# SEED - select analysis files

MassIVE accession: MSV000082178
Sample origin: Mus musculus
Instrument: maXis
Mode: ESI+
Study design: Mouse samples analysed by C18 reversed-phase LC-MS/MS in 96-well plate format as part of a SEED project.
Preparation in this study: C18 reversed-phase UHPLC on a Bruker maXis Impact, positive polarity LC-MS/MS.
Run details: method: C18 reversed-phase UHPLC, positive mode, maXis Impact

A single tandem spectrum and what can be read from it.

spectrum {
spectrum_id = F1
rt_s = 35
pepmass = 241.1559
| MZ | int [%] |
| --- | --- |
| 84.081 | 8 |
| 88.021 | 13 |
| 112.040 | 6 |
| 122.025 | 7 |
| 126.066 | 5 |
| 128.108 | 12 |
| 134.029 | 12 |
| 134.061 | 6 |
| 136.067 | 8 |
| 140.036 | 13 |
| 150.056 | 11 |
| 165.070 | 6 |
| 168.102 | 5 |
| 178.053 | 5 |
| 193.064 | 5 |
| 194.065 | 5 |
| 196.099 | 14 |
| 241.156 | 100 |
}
Ion formula probably C12H21N2O3+. The call may need more than this one scan.
